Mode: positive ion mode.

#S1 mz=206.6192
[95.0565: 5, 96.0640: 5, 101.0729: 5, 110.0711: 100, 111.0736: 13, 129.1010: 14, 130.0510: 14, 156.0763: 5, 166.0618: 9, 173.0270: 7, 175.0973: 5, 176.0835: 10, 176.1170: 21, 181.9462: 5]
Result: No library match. Formula: undetermined. RT = 0.8 min

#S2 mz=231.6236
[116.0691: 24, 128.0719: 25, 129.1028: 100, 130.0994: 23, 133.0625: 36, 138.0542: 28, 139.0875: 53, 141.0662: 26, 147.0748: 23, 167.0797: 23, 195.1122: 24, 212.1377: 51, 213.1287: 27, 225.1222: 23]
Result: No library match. Formula: undetermined. RT = 1.0 min

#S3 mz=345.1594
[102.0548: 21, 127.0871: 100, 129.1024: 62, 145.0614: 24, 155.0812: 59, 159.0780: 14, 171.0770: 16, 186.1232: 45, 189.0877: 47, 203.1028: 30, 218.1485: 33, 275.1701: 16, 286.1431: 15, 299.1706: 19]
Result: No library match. Formula: undetermined. Low-mass fragments fit 127.0871 C6H11N2O+, 102.0548 C4H8NO2+. RT = 1.1 min

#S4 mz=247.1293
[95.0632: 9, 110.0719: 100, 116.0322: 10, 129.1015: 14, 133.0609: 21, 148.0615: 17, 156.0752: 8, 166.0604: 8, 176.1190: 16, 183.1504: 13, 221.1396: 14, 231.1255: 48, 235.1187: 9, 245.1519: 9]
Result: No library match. Formula: undetermined. RT = 1.2 min

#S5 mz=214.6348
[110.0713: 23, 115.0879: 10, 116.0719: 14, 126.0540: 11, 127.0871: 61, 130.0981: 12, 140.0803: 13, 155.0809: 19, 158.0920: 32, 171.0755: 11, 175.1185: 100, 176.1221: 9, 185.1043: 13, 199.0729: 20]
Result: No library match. Formula: undetermined. RT = 1.2 min

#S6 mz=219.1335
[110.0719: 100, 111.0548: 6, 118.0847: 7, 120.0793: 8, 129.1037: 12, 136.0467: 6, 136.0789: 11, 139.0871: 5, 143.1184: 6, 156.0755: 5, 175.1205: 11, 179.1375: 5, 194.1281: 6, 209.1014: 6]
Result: The ion at 110.0719 would be the monomer if this is a proton-bound dimer. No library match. Tentative formulas, best first: C9H19N2O4+, score 0.55. The first would be C9H18N2O4 as [M+H]+. If C9H19N2O4+: fragment formulas: 143.1184 C7H15N2O+, 139.0871 C7H11N2O+, 111.0548 C5H7N2O+. RT = 1.3 min

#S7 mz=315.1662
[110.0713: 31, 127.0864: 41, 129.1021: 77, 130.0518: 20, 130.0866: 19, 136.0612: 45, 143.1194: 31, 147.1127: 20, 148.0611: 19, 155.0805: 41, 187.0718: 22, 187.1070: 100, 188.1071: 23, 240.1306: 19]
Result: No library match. Tentative formulas, best first: C13H23N4O5+, score 0.22. Low-mass fragments fit 147.1127 C6H15N2O2+, 130.0866 C6H12NO2+. RT = 1.3 min

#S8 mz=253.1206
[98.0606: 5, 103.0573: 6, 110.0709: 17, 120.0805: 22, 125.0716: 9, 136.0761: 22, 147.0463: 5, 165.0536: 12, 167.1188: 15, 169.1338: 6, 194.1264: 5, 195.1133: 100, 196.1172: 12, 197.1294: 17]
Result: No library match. Tentative formulas, best first: C10H22O5P+, score 0.15. Low-mass fragments fit 167.1188 C9H15N2O+, 136.0761 C8H10NO+, 125.0716 C6H9N2O+, 120.0805 C8H10N+, 110.0709 C5H8N3+. Often a marker: 136.0761 (tyrosine immonium), 120.0805 (phenylalanine immonium), 110.0709 (histidine immonium); isomers are possible. RT = 1.8 min

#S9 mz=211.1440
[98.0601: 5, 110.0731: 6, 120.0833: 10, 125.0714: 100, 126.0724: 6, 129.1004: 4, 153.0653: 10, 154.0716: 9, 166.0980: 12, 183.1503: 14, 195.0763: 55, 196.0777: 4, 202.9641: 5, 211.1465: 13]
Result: Main product ions: 183.1503 C10H19N2O+, 153.0653 C7H9N2O2+, 125.0714 C6H9N2O+, 98.0601 C5H8NO+. Likely Cyclo(proline-leucine), CC(C)CC1NC(=O)C2CCCN2C1=O or a close isomer (C11H18N2O2, [M+H]+). Likely class: Carboxylic acids and derivatives. RT = 1.9 min.
Candidates for C11H18N2O2 [M+H]+, with the chance of each: Cyclo(proline-leucine), CC(C)CC1NC(=O)C2CCCN2C1=O 0.71; something else 0.29

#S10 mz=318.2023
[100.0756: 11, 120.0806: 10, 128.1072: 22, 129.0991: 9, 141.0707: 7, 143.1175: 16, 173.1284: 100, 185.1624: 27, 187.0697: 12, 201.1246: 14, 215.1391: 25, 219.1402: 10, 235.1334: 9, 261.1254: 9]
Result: Likely formula C14H27N3O5 ([M+H]+, ion C14H28N3O5+). RT = 2.2 min.
Candidates for C14H27N3O5 [M+H]+, with the chance of each: Ser-Leu-Val, CC(C)CC(NC(=O)C(N)CO)C(=O)NC(C(=O)O)C(C)C 0.10; Ser-Ile-Val, CCC(C)C(NC(=O)C(N)CO)C(=O)NC(C(=O)O)C(C)C 0.04; Thr-Val-Val, CC(C)C(NC(=O)C(NC(=O)C(N)C(C)O)C(C)C)C(=O)O 0.04; Val-Leu-Ser, CC(C)CC(NC(=O)C(N)C(C)C)C(=O)NC(CO)C(=O)O 0.03; something else 0.79

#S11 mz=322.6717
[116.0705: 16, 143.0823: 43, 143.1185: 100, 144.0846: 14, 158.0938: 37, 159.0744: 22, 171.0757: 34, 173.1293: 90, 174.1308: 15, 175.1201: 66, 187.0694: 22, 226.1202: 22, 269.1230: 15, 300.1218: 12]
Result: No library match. Formula: undetermined. Low-mass fragments fit 116.0705 C5H10NO2+. RT = 2.3 min

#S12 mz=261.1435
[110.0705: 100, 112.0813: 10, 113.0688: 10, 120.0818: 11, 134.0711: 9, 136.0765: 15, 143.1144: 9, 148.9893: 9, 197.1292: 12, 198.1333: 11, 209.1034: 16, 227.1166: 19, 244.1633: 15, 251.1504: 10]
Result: Ion formula probably C11H21N2O5+. This scan alone may not settle the call. Much of the strong signal is not assigned to this ion. RT = 2.8 min

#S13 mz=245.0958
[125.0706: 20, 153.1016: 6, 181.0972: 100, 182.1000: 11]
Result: Fragments: 181.0972 C9H13N2O2+, 153.1016 C8H13N2O+, 125.0706 C6H9N2O+. Tentatively Cyclo(L-Pro-OMet), C[S+]([O-])CCC1NC(=O)C2CCCN2C1=O or a related isomer (C10H16N2O3S, [M+H]+). RT = 2.9 min.
Candidates for C10H16N2O3S [M+H]+, with the chance of each: Cyclo(L-Pro-OMet), C[S+]([O-])CCC1NC(=O)C2CCCN2C1=O 0.63; something else 0.37

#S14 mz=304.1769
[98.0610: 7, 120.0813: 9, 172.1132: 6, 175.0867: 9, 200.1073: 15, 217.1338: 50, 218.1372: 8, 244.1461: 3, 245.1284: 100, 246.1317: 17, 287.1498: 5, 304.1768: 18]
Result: Fragment formulas: 245.1284 C14H17N2O2+, 217.1338 C13H17N2O+. Likely N=C(N)NCCCC1NC(=O)C(Cc2ccccc2)NC1=O or a close isomer (C15H21N5O2, [M+H]+). Likely class: Carboxylic acids and derivatives. RT = 3.5 min.
Candidates for C15H21N5O2 [M+H]+, with the chance of each: N=C(N)NCCCC1NC(=O)C(Cc2ccccc2)NC1=O 0.75; something else 0.25

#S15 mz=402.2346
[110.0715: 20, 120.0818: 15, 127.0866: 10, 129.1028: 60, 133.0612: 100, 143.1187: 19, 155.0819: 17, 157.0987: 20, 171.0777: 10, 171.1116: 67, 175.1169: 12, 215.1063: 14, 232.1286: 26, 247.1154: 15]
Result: Likely formula C17H31N5O6 ([M+H]+, ion C17H32N5O6+). RT = 3.6 min

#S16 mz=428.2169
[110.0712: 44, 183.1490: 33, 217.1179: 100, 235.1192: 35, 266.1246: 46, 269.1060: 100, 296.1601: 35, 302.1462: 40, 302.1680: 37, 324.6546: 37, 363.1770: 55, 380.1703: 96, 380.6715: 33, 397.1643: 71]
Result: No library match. Formula: undetermined. RT = 3.7 min

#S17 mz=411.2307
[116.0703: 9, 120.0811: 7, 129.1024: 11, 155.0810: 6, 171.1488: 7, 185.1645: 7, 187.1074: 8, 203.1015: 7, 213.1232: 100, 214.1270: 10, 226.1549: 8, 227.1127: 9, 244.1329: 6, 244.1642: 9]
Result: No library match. Formula: undetermined. Low-mass fragments fit 129.1024 C6H13N2O+, 120.0811 C8H10N+, 116.0703 C5H10NO2+. RT = 3.8 min

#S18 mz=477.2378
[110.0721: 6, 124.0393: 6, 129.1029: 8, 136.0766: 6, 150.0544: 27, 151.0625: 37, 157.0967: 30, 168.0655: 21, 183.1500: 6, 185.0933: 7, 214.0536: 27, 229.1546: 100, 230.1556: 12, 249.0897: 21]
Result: Assigned ions: 229.1546 C11H21N2O3+, 214.0536 C9H12NO3S+, 168.0655 C8H10NO3+, 157.0967 C7H13N2O2+, 150.0544 C8H8NO2+, 129.1029 C6H13N2O+. Likely formula C20H36N4O7S ([M+H]+, ion C20H37N4O7S+). Likely class: Polypeptides. RT = 3.9 min.
Candidates for C20H36N4O7S [M+H]+, with the chance of each: CCC(C)C(NC(=O)C1CCCN1C(=O)C(CCS(C)=O)NC(=O)C(N)C(C)O)C(=O)O (in silico) 0.08; CC(C)CC(NC(=O)C1CCCN1C(=O)C(CCS(C)=O)NC(=O)C(N)C(C)O)C(=O)O (in silico) 0.03; something else 0.89

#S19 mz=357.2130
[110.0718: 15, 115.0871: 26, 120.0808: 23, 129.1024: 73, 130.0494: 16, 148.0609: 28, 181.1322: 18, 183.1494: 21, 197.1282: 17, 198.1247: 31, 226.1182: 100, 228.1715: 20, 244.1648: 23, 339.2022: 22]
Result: Likely formula C16H28N4O5 ([M+H]+, ion C16H29N4O5+). RT = 3.9 min.
Candidates for C16H28N4O5 [M+H]+, with the chance of each: Pro-Gln-Ile, CCC(C)C(NC(=O)C(CCC(N)=O)NC(=O)C1CCCN1)C(=O)O 0.16; something else 0.84

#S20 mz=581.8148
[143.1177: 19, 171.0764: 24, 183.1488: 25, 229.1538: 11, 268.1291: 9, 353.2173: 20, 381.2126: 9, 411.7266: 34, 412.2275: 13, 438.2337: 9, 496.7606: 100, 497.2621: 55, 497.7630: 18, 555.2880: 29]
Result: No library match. Formula: undetermined. Low-mass fragments fit 171.0764 C7H11N2O3+. RT = 3.9 min

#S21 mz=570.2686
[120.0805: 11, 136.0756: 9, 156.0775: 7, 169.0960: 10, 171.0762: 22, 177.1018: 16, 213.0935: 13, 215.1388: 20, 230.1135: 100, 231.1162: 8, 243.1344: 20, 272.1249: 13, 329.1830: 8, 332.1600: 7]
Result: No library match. Formula: undetermined. Low-mass fragments fit 171.0762 C7H11N2O3+, 120.0805 C8H10N+. RT = 3.9 min

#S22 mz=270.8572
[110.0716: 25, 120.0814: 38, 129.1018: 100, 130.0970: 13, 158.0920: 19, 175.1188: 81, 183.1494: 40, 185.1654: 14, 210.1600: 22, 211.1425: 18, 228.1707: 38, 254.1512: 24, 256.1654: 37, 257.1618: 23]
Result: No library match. Formula: undetermined. RT = 4.0 min

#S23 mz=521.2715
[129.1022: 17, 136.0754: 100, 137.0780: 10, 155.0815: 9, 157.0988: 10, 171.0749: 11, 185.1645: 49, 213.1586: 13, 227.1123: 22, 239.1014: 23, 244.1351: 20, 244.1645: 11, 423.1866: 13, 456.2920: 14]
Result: Ion formula probably C24H37N6O7+. Another ion of the same compound would help confirm this. RT = 4.0 min

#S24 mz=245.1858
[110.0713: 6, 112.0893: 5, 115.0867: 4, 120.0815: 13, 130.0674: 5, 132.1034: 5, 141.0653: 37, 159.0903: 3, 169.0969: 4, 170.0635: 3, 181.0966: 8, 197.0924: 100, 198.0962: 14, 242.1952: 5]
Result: Ion formula probably C12H25N2O3+. The call may need more than this one scan. Much of the strong signal is not assigned to this ion. RT = 4.1 min

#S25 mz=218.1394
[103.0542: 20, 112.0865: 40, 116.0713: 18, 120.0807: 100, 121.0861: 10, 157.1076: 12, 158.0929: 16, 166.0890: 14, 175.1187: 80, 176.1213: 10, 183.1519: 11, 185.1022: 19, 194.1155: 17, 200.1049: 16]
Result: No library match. Formula: undetermined. Low-mass fragments fit 116.0713 C5H10NO2+, 112.0865 C5H10N3+. RT = 4.1 min

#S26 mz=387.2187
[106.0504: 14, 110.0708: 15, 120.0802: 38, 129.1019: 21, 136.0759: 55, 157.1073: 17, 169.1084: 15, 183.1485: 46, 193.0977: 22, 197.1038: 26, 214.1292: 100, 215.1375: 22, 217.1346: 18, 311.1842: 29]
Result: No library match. Formula: undetermined. Low-mass fragments fit 136.0759 C8H10NO+, 120.0802 C8H10N+, 110.0708 C5H8N3+, 106.0504 C3H8NO3+. Often a marker: 136.0759 (tyrosine immonium), 120.0802 (phenylalanine immonium); isomers are possible. RT = 4.3 min

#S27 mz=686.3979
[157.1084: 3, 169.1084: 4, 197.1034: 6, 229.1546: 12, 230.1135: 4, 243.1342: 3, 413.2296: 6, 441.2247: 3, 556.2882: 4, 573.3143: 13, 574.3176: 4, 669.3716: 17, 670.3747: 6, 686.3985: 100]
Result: Peaks explained: 669.3716 C33H49N8O7+, 573.3143 C27H41N8O6+, 556.2882 C27H38N7O6+, 229.1546 C11H21N2O3+, 197.1034 C8H13N4O2+, 169.1084 C7H13N4O+. Tentatively CCC(C)C(NC(=O)C1CCCN1C(=O)C(Cc1ccccc1)NC(=O)C1CCCN1C(=O)CNC(=O)C(N)CCCNC(=N)N)C(=O)O or a related isomer (C33H51N9O7, [M+H]+). Likely class: Polypeptides. RT = 4.4 min.
Candidates for C33H51N9O7 [M+H]+, with the chance of each: CCC(C)C(NC(=O)C1CCCN1C(=O)C(Cc1ccccc1)NC(=O)C1CCCN1C(=O)CNC(=O)C(N)CCCNC(=N)N)C(=O)O 0.64; CC(C)CC(NC(=O)C1CCCN1C(=O)C(Cc1ccccc1)NC(=O)C1CCCN1C(=O)CNC(=O)C(N)CCCNC(=N)N)C(=O)O (in silico) 0.03; something else 0.33

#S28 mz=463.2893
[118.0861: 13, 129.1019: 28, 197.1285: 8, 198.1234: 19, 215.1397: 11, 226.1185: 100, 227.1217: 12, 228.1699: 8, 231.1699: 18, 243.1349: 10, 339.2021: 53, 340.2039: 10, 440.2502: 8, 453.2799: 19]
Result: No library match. Formula: undetermined. Low-mass fragments fit 118.0861 C5H12NO2+. RT = 4.5 min

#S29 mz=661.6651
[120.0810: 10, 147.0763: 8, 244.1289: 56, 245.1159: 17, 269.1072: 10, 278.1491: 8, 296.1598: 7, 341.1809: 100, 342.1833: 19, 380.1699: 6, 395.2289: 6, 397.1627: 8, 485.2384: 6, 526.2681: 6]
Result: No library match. Formula: undetermined. Low-mass fragments fit 147.0763 C5H11N2O3+, 120.0810 C8H10N+. RT = 4.5 min

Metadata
MS platform: maXis
Medium: BHI with XAD16
Method: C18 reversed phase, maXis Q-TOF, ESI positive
Extract: methanol-water (4:1)
Run type: medium control
Study: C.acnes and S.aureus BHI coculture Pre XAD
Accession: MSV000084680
